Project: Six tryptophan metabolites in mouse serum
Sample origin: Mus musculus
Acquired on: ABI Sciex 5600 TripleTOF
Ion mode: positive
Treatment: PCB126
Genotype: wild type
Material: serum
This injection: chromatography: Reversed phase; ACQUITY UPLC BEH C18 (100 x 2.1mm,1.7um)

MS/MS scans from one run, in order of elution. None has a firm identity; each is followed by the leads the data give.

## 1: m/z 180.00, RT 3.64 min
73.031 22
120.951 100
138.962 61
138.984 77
Reads as inorganic or metal-containing ion. (p = 0.80)

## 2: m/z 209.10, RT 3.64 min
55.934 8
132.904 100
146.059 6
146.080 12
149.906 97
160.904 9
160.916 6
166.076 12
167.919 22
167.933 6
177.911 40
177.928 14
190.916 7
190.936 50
Reads as inorganic or metal-containing ion. (p = 0.80) The spectrum may be mixed.

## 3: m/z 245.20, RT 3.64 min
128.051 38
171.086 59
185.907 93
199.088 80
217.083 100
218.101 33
Reads as inorganic or metal-containing ion. A better scan would help confirm this. (p = 0.78)

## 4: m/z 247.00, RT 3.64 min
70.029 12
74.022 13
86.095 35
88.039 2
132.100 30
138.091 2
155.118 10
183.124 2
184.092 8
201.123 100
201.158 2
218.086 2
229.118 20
Reads as inorganic or metal-containing ion. A better scan would help confirm this. (p = 0.78)

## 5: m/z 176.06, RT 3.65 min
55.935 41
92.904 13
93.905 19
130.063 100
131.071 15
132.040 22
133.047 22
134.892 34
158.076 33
Reads as inorganic or metal-containing ion. A better scan would help confirm this. (p = 0.78)

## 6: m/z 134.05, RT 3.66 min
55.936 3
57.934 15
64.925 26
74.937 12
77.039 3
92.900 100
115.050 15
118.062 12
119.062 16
Reads as inorganic or metal-containing ion. (p = 0.80)

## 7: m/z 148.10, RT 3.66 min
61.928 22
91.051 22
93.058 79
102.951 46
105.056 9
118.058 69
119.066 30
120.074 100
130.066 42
Reads as inorganic or metal-containing ion. A better scan would help confirm this. (p = 0.78)

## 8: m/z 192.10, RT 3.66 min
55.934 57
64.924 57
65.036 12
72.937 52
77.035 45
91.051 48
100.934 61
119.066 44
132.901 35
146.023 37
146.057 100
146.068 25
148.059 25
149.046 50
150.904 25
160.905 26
Reads as inorganic or metal-containing ion. A better scan would help confirm this. (p = 0.78)

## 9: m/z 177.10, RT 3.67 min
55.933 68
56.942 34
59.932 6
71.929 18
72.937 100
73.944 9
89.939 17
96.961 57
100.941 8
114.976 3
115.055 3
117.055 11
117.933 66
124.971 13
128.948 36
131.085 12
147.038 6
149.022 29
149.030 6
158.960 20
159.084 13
Reads as inorganic or metal-containing ion. (p = 0.80)

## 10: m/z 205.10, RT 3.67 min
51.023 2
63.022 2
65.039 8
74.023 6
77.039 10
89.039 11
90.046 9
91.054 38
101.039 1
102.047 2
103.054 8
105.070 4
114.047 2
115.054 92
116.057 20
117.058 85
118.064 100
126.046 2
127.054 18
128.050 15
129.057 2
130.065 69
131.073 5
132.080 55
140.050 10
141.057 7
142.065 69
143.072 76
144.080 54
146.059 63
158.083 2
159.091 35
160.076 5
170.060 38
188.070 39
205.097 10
Unassigned.

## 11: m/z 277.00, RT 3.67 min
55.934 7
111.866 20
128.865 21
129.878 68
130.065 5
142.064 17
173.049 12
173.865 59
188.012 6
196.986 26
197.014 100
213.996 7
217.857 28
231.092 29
Reads as inorganic or metal-containing ion. A better scan would help confirm this. (p = 0.78)

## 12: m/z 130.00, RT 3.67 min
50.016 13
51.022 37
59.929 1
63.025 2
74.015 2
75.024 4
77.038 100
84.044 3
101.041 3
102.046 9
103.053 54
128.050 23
Reads as inorganic or metal-containing ion. A better scan would help confirm this. (p = 0.78)

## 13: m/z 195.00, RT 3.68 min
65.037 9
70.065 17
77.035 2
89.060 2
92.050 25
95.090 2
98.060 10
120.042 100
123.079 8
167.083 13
Reads as inorganic or metal-containing ion. A better scan would help confirm this. (p = 0.78)

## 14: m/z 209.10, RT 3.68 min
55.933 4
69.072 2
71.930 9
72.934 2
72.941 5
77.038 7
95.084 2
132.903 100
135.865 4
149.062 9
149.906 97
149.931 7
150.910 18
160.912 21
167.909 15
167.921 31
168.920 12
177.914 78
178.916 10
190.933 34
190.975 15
Reads as inorganic or metal-containing ion. (p = 0.80) The spectrum may be mixed.

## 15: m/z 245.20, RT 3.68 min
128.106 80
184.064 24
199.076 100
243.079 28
Reads as inorganic or metal-containing ion. A better scan would help confirm this. (p = 0.78)
